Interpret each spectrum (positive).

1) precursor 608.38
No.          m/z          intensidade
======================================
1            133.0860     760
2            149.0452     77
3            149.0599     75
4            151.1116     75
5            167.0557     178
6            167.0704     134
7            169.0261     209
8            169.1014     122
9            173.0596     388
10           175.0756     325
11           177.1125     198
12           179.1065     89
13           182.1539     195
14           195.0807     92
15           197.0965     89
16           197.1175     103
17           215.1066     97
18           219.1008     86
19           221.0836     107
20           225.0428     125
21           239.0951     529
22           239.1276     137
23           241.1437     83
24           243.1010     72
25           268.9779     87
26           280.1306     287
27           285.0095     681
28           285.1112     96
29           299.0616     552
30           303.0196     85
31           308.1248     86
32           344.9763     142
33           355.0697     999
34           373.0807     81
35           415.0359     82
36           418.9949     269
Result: Likely siloxane background ion. Elutes at 1244 s.

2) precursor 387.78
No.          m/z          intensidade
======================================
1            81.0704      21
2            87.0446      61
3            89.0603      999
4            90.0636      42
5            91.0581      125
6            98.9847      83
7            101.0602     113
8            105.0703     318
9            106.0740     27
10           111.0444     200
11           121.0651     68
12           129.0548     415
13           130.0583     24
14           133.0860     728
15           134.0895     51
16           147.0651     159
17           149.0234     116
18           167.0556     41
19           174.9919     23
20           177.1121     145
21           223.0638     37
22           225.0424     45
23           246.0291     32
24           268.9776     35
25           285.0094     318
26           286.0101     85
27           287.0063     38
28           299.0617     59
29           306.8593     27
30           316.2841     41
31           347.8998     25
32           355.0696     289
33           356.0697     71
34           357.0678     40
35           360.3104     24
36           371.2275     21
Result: By mass alone: 121.0651 C8H9O+, 111.0444 C6H7O2+, 105.0703 C8H9+, 101.0602 C5H9O2+, 89.0603 C4H9O2+, 87.0446 C4H7O2+. Formula: undetermined. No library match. Elutes at 1244 s.

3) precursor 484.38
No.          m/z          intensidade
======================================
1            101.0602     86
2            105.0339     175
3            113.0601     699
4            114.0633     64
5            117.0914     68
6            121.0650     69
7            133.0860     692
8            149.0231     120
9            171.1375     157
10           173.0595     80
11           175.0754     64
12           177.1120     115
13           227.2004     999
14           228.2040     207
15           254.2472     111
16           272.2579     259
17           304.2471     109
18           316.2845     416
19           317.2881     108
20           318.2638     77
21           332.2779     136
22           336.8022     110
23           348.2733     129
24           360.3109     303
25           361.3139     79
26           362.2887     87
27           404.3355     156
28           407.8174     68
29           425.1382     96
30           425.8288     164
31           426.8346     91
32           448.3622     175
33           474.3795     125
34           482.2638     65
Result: By mass alone: 121.0650 C8H9O+, 117.0914 C6H13O2+, 113.0601 C6H9O2+, 101.0602 C5H9O2+. Formula: undetermined. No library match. Elutes at 1245 s.

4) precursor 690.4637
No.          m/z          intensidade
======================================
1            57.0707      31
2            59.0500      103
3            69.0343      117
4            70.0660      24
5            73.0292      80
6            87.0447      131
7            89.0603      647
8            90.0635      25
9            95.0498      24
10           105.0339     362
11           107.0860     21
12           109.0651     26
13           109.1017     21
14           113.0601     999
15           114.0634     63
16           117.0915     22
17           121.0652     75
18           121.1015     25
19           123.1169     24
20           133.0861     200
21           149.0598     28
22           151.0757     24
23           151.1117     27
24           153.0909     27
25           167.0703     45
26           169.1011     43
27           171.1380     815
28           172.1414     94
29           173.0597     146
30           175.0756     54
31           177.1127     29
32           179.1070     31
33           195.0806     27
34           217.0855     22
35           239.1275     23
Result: By mass alone: 121.0652 C8H9O+, 113.0601 C6H9O2+, 89.0603 C4H9O2+, 87.0447 C4H7O2+, 73.0292 C3H5O2+, 69.0343 C4H5O+, 59.0500 C3H7O+. Formula: undetermined. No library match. Elutes at 1245 s.

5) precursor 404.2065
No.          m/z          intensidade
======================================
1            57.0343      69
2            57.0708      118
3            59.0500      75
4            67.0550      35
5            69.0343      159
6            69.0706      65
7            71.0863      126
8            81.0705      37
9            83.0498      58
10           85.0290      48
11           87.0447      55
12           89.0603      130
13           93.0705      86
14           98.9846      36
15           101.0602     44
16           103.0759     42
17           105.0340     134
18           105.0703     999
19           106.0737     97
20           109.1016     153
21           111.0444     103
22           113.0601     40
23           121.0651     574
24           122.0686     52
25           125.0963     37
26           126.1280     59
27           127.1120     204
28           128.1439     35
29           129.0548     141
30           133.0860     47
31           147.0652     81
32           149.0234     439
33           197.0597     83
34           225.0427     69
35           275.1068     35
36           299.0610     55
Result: By mass alone: 129.0548 C6H9O3+, 127.1120 C8H15O+, 126.1280 C8H16N+, 121.0651 C8H9O+, 111.0444 C6H7O2+, 109.1016 C8H13+, 105.0703 C8H9+, 93.0705 C7H9+, 89.0603 C4H9O2+, 87.0447 C4H7O2+, 83.0498 C5H7O+, 71.0863 C5H11+, 69.0706 C5H9+, 69.0343 C4H5O+. Formula: undetermined. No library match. Elutes at 1245 s.

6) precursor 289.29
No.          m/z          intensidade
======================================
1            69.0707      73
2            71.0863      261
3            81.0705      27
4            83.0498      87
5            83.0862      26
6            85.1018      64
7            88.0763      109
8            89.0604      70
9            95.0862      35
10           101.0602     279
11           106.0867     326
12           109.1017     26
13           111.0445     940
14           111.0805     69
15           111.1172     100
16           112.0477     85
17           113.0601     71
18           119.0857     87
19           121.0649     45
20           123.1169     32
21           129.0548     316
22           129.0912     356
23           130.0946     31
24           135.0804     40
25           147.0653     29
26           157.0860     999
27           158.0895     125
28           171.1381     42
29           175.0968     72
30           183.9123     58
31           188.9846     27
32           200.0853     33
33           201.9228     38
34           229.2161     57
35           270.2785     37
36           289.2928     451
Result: By mass alone: 119.0857 C9H11+, 111.1172 C8H15+, 89.0604 C4H9O2+, 88.0763 C4H10NO+, 85.1018 C6H13+, 83.0498 C5H7O+, 71.0863 C5H11+, 69.0707 C5H9+. Formula: undetermined. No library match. Elutes at 1246 s.

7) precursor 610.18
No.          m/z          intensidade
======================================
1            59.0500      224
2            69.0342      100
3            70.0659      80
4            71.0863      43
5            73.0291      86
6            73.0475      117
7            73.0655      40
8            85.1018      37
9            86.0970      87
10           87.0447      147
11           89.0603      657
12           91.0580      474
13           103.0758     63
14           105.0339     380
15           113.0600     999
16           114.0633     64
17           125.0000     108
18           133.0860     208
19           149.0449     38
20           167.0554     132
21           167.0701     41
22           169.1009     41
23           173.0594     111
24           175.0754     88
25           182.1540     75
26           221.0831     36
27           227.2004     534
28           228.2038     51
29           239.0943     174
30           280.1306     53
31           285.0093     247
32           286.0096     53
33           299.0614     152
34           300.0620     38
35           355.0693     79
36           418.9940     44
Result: By mass alone: 113.0600 C6H9O2+, 103.0758 C5H11O2+, 89.0603 C4H9O2+, 87.0447 C4H7O2+, 86.0970 C5H12N+, 73.0291 C3H5O2+, 70.0659 C4H8N+, 69.0342 C4H5O+, 59.0500 C3H7O+. Formula: undetermined. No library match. Elutes at 1248 s.

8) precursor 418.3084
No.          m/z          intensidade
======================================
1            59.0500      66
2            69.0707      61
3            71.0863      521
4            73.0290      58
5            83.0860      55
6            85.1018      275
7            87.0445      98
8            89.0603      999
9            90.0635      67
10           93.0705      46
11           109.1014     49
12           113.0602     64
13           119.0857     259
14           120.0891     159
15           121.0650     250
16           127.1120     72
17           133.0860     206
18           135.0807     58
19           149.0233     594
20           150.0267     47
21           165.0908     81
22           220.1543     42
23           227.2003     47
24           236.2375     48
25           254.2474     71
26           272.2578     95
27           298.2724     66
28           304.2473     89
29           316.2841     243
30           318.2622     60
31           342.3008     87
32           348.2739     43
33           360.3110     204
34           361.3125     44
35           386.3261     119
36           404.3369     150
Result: By mass alone: 135.0807 C9H11O+, 127.1120 C8H15O+, 121.0650 C8H9O+, 119.0857 C9H11+, 113.0602 C6H9O2+, 89.0603 C4H9O2+, 87.0445 C4H7O2+, 85.1018 C6H13+, 83.0860 C6H11+, 73.0290 C3H5O2+, 71.0863 C5H11+, 69.0707 C5H9+, 59.0500 C3H7O+. Formula: undetermined. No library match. Elutes at 1249 s.

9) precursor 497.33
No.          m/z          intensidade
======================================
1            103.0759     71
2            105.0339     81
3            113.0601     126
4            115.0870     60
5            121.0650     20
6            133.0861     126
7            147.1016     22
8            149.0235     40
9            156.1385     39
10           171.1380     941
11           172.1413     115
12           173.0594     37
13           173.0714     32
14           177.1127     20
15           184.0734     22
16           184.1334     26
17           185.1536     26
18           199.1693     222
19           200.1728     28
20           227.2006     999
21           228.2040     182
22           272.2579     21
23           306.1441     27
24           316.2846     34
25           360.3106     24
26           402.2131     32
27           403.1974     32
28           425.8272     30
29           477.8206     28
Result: By mass alone: 115.0870 C5H11N2O+, 113.0601 C6H9O2+, 103.0759 C5H11O2+. Formula: undetermined. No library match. Elutes at 1250 s.

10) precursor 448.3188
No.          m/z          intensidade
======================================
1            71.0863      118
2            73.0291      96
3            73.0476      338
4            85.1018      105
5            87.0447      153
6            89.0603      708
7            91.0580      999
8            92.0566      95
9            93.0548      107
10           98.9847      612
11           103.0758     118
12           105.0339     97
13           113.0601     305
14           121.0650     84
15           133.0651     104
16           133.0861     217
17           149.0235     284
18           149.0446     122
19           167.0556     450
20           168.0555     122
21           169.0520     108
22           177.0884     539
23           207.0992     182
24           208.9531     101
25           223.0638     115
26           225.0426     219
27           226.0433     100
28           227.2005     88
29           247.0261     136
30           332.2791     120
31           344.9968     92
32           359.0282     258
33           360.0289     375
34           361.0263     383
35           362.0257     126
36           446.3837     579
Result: By mass alone: 169.0520 C9H5N4+, 133.0651 C9H9O+, 121.0650 C8H9O+, 113.0601 C6H9O2+, 103.0758 C5H11O2+, 93.0548 C3H9O3+, 89.0603 C4H9O2+, 87.0447 C4H7O2+, 85.1018 C6H13+, 73.0291 C3H5O2+, 71.0863 C5H11+. Formula: undetermined. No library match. Elutes at 1250 s.

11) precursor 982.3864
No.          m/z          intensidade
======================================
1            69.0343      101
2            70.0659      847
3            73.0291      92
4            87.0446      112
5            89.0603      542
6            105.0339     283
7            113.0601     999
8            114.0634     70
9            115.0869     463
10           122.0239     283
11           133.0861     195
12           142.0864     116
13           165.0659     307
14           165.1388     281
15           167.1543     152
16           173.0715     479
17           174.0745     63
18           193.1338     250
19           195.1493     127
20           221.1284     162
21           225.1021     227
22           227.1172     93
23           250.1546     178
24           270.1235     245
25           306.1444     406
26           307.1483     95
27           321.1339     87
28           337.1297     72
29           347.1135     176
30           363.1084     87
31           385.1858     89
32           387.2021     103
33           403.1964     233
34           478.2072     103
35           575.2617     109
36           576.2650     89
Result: By mass alone: 115.0869 C5H11N2O+, 113.0601 C6H9O2+, 89.0603 C4H9O2+, 87.0446 C4H7O2+, 73.0291 C3H5O2+, 70.0659 C4H8N+, 69.0343 C4H5O+. Formula: undetermined. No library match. Elutes at 1254 s.

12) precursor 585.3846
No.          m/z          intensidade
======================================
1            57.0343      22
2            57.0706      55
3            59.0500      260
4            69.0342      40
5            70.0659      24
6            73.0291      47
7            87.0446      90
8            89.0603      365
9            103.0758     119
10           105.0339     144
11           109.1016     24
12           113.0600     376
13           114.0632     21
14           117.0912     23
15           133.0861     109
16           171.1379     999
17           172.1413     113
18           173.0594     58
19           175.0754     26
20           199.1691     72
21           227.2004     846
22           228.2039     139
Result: By mass alone: 113.0600 C6H9O2+, 103.0758 C5H11O2+, 89.0603 C4H9O2+, 87.0446 C4H7O2+, 59.0500 C3H7O+, 57.0706 C4H9+. Formula: undetermined. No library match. Elutes at 1255 s.

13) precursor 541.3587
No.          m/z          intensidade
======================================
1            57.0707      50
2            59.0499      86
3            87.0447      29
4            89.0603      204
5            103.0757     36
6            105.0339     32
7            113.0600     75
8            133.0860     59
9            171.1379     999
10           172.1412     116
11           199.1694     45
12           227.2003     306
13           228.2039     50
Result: By mass alone: 113.0600 C6H9O2+, 89.0603 C4H9O2+, 59.0499 C3H7O+, 57.0707 C4H9+. Formula: undetermined. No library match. Elutes at 1258 s.

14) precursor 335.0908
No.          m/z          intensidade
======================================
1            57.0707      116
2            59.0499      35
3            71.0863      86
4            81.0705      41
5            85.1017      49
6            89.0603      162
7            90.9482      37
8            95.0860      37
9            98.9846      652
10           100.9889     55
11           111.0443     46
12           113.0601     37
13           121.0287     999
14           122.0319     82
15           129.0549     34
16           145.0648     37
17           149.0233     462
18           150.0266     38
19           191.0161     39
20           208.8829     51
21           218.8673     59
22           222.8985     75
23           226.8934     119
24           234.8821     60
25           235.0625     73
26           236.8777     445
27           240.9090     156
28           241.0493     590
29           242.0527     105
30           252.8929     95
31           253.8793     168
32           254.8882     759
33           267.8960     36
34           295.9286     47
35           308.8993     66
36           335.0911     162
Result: By mass alone: 89.0603 C4H9O2+, 71.0863 C5H11+. Formula: undetermined. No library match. Elutes at 1258 s.

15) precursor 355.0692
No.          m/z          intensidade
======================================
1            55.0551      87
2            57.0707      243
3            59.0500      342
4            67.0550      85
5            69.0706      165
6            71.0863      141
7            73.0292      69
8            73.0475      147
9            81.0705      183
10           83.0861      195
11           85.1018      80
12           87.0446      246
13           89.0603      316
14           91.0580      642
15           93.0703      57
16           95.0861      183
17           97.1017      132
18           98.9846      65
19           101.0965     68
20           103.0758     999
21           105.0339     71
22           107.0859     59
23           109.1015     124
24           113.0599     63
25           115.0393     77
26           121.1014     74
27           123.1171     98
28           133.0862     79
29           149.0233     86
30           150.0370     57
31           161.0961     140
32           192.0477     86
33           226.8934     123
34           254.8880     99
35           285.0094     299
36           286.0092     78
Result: By mass alone: 123.1171 C9H15+, 121.1014 C9H13+, 115.0393 C5H7O3+, 113.0599 C6H9O2+, 109.1015 C8H13+, 107.0859 C8H11+, 103.0758 C5H11O2+, 101.0965 C6H13O+, 97.1017 C7H13+, 95.0861 C7H11+, 93.0703 C7H9+, 89.0603 C4H9O2+, 87.0446 C4H7O2+, 85.1018 C6H13+, 83.0861 C6H11+, 81.0705 C6H9+, 73.0292 C3H5O2+, 71.0863 C5H11+, 69.0706 C5H9+, 67.0550 C5H7+, 59.0500 C3H7O+. Formula: undetermined. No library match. Elutes at 1261 s.

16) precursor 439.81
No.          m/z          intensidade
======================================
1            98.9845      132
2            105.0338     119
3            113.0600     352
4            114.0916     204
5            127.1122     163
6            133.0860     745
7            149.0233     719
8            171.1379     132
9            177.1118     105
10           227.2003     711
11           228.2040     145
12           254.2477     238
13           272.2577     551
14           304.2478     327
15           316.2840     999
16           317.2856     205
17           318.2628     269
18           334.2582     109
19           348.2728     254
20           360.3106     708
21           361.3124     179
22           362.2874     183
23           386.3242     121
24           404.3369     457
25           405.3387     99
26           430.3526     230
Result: By mass alone: 127.1122 C8H15O+, 114.0916 C6H12NO+, 113.0600 C6H9O2+. Formula: undetermined. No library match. Elutes at 1261 s.

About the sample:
Source: Theonella swinhoei
Instrument: Q Exactive
Strain: yellow chemotype
Material: whole sponge
Dataset: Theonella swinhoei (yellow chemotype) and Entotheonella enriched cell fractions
